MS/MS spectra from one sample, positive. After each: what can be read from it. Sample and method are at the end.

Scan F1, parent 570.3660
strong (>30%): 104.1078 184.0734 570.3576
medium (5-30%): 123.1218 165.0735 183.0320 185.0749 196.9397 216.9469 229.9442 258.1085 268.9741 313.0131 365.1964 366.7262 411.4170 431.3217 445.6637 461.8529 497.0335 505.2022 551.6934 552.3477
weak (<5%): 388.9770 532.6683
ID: Likely formula C30H52NO7P ([M+H]+, ion C30H53NO7P+). This scan alone may not settle the call. Observed at 355 s.
Peak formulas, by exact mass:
570.3576 = precursor
552.3477 = C30H51NO6P+ (loss of H2O)
431.3217 = C27H43O4+
258.1085 = C8H21NO6P+
184.0734 = C5H15NO4P+
104.1078 = C5H14NO+

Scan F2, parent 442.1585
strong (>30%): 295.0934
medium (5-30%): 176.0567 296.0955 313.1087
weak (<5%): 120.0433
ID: Unknown. Observed at 126 s.

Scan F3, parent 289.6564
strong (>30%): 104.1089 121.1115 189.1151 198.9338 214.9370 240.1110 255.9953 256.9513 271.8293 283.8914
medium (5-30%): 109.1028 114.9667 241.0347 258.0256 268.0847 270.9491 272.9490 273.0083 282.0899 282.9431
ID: Unknown. Observed at 371 s.

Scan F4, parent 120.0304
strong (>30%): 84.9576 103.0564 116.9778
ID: Ion formula probably C3H6NO4+. Observed at 239 s.

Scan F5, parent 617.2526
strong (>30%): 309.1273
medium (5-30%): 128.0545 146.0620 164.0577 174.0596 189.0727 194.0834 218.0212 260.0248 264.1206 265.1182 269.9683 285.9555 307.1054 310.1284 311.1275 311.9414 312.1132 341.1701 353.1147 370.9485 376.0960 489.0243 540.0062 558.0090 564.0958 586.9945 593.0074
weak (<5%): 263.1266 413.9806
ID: Ion formula probably C30H41N4O6S2+. This scan alone may not settle the call. Observed at 184 s.
Peak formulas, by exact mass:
376.0960 = C17H18N3O5S+
174.0596 = C7H12NO2S+
146.0620 = C9H8NO+
128.0545 = C6H10NS+

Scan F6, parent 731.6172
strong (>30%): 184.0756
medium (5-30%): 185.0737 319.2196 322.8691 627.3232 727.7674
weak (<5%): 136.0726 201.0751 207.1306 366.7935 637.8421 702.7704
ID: Composition C41H84N2O6P+; not identified further. Likely class: Sphingolipids. This scan alone may not settle the call. Observed at 370 s.

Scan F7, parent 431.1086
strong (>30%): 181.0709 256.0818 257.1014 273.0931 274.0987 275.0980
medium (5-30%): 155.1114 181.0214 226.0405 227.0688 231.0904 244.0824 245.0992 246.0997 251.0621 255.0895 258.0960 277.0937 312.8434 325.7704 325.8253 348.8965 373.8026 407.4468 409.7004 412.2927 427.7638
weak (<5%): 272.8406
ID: Candidate ion formulas, none certain: C15H19N4O11+ 0.14. Observed at 284 s.

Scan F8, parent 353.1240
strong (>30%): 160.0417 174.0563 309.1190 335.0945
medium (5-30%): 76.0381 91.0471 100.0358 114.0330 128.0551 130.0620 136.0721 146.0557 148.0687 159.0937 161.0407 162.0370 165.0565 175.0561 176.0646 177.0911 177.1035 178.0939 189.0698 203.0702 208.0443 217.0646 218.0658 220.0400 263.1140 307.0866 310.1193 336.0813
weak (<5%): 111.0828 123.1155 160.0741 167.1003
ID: Mass differences fit HNCO to 310.1193, C6H8O6 to 177.0911. Small ions: 76.0381 C2H6NO2+. Observed at 174 s.

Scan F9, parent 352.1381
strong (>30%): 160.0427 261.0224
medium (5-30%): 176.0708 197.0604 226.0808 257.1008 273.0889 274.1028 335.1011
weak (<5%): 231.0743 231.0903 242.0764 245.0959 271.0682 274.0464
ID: Composition C16H22N3O4S+; not identified further. This scan alone may not settle the call. Some main peaks are unassigned, so the spectrum may be mixed. Observed at 227 s.

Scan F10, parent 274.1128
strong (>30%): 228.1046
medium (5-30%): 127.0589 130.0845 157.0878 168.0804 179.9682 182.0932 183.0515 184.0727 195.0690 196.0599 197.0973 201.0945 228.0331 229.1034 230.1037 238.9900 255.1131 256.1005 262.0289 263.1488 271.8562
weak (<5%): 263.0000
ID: Mass differences fit H2O to 256.1005, CH2O2 to 228.1046. Candidate ion formulas, none certain: C12H20NO4S+ 0.44. Observed at 152 s.

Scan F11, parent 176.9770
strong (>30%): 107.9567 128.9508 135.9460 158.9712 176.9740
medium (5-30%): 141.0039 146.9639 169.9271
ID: Likely inorganic or metal-containing ion. This scan alone may not settle the call. Observed at 194 s.

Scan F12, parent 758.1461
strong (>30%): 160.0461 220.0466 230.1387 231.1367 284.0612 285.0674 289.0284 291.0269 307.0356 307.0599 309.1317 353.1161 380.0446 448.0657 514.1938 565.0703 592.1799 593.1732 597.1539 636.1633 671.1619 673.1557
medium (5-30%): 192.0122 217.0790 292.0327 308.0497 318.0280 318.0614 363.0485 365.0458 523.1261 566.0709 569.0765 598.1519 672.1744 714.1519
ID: Mass differences fit CO2 to 714.1519. Observed at 186 s.

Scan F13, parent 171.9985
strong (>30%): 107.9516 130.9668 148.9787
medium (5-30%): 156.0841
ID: Likely inorganic or metal-containing ion. This scan alone may not settle the call. Observed at 279 s.

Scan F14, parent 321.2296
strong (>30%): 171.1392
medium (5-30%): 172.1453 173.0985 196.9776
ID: Likely formula C16H32O6 ([M+H]+, ion C16H33O6+). This scan alone may not settle the call. Observed at 277 s.
Peak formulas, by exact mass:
173.0985 = C12H13O+
171.1392 = C10H19O2+
Candidates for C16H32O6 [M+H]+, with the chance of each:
0.32 2-[2-[2-(2-hydroxyethoxy)ethoxy]ethoxy]ethyl octanoate, CCCCCCCC(=O)OCCOCCOCCOCCO
0.68 none of these

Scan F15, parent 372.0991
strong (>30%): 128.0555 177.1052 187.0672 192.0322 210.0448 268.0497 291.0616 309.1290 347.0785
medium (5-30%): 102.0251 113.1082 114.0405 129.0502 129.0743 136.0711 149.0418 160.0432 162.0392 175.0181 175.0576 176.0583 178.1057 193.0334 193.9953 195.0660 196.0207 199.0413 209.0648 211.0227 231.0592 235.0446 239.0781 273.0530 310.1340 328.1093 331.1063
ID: Mass differences fit CO2 to 328.1093. Candidate ion formulas, none certain: C16H17F3N3O2S+ 0.87. If right, neutral C16H16F3N3O2S, [M+H]+. Under C16H17F3N3O2S+: fragment formulas: 328.1093 C15H17F3N3S+, 209.0648 C11H13O2S+, 192.0322 C4H9F3NO2S+, 160.0432 C6H10NO2S+, 129.0743 C7H13S+, 113.1082 C6H13N2+. Observed at 181 s.

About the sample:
Organism or sample type: Homo sapiens
Mass spectrometer: maXis
Study design: Cultures of human cells and their media were analysed by LC-MS on a maXis instrument.
Preparation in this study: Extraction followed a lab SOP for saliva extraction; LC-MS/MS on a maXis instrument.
This injection: material: cell culture; method: maXis
Dataset: Human cell cultures
